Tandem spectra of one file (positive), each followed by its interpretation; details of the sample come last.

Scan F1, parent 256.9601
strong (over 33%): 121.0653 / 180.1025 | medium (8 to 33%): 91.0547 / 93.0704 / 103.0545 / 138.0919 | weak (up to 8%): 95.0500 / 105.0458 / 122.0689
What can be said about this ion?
Not annotated. tR 190 s.

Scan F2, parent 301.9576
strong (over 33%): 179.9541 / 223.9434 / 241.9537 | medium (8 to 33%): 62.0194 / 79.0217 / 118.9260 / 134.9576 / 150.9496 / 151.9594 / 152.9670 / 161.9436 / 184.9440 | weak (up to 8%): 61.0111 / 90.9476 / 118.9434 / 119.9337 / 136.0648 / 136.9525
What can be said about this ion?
Reads as inorganic or metal-containing ion. tR 154 s.

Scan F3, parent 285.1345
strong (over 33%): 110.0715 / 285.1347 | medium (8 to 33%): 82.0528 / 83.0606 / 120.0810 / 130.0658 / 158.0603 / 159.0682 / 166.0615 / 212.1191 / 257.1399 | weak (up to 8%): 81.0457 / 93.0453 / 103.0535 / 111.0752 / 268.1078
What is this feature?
[M+H]+ of C15H16N4O2; a weak lead is CYCLO(-HIS-PHE), O=C1NC(Cc2cnc[nH]2)C(=O)NC1Cc1ccccc1 or something close to it. tR 131 s.
Candidates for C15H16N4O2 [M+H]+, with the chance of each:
  CYCLO(-HIS-PHE), O=C1NC(Cc2cnc[nH]2)C(=O)NC1Cc1ccccc1, p=57%
  not listed, p=43%
Fragment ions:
  81.0457 = C4H5N2+
  83.0606 = C4H7N2+
  93.0453 = C5H5N2+
  110.0715 = C5H8N3+
  120.0810 = C8H10N+
  130.0658 = C9H8N+
  158.0603 = C10H8NO+
  166.0615 = C7H8N3O2+
  212.1191 = C13H14N3+ loss of C2H3NO2
  257.1399 = C14H17N4O+ loss of CO
  285.1347 = C15H17N4O2+ precursor

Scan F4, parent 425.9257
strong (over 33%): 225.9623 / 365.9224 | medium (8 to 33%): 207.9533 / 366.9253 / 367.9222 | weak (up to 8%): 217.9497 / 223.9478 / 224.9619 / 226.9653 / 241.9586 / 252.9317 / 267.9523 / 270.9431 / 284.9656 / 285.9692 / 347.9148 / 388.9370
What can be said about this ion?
Reads as inorganic or metal-containing ion. tR 218 s.

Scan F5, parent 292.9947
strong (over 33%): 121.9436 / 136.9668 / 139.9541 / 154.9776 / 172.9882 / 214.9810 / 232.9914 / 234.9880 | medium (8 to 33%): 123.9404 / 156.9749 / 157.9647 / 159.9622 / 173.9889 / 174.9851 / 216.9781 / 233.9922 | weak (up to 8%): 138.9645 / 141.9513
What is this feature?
Reads as inorganic or metal-containing ion. tR 30 s.

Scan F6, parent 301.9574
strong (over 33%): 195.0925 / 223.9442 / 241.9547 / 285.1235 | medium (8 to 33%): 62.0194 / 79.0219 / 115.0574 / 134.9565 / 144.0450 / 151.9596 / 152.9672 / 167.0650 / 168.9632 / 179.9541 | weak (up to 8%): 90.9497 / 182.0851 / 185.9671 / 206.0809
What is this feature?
Reads as inorganic or metal-containing ion. A better scan would help confirm this. tR 216 s.

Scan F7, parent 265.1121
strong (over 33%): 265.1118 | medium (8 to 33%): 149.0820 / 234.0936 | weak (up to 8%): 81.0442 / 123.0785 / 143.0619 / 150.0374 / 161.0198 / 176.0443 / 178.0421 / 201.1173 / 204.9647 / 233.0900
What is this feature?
Tentative composition C12H17N4OS+. tR 201 s.
Fragment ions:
  81.0442 = C4H5N2+
  143.0619 = C9H7N2+
  149.0820 = C7H9N4+
  150.0374 = C8H8NS+
  234.0936 = C11H14N4S+•
  265.1118 = C12H17N4OS+ precursor

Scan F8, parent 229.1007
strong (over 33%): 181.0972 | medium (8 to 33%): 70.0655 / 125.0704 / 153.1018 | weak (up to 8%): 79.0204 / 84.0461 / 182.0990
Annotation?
Tentative composition C10H17N2O2S+. This spectrum alone may not be enough to confirm it. tR 200 s.
Candidates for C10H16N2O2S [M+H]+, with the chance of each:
  cyclo(methionylpropyl), CSCCC1NC(=O)C2CCCN2C1=O, p=42%
  not listed, p=58%
Fragment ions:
  70.0655 = C4H8N+
  181.0972 = C9H13N2O2+ loss of CH4S

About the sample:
Acquired on: ESI-qQTOF Impact II
Method: positive mode LC-MS/MS
Medium: A1 medium
Run type: medium control
Extract: ethyl acetate crude extract
Project: Streptomyces sp. BRA-346 HeterologousExpression
Accession: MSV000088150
